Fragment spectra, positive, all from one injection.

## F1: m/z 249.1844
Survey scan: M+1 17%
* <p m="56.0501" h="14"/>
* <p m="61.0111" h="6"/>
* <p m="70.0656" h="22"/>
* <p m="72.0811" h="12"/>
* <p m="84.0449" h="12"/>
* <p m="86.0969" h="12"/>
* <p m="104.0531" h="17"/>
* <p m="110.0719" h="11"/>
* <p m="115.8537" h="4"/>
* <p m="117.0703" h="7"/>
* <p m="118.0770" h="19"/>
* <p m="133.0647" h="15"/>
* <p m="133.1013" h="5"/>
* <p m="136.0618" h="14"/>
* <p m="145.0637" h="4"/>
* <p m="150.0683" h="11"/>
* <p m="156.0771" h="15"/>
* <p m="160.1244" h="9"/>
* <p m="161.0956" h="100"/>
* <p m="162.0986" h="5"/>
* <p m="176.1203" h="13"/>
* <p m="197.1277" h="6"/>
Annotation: Fragments with one fitting formula: 117.0703 C9H9+, 86.0969 C5H12N+, 72.0811 C4H10N+, 70.0656 C4H8N+. Possible markers: 70.0656 (proline immonium). Retention time: 2.4 min. Collision energy 40.

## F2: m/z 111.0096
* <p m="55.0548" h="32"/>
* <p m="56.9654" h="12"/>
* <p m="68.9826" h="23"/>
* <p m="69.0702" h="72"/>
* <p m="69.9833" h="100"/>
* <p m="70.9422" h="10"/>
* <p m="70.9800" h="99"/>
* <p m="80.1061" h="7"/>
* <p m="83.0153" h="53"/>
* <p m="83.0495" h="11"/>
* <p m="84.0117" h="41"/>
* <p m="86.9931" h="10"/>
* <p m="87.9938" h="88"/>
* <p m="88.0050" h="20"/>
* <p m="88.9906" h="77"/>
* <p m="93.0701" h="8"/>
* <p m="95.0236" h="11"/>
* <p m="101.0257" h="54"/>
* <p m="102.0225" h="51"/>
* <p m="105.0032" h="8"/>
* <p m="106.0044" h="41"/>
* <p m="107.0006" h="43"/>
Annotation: Mass differences fit CO to 83.0153. The spectrum may be mixed. Retention time: 2.4 min. Collision energy 40.

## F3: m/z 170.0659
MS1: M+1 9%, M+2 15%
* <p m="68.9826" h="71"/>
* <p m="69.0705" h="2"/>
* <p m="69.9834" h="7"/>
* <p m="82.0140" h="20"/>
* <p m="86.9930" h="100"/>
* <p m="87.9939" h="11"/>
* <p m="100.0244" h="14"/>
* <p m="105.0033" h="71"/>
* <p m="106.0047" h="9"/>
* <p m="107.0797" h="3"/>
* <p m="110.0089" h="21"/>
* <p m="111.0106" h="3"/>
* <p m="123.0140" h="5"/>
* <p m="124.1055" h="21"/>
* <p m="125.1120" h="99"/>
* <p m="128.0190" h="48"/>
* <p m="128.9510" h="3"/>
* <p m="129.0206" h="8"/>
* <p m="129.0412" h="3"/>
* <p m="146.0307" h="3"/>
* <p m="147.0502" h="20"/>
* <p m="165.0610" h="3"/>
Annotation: Reads as magnesium adduct ion (MgC6H12NO3+). Retention time: 2.4 min. Collision energy 40.

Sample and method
Organism or sample type: Homo sapiens
MS platform: Thermo Orbitrap Exploris 120
Preparation in this study: 10 uL whole blood extracted with 90 uL cold 5:3:2 methanol:acetonitrile:water, vortexed, centrifuged; positive mode dried and resuspended in 0.1% formic acid. C18 reversed phase LC, Orbitrap full MS 65-975 m/z, 120,000 resolution.
Sample: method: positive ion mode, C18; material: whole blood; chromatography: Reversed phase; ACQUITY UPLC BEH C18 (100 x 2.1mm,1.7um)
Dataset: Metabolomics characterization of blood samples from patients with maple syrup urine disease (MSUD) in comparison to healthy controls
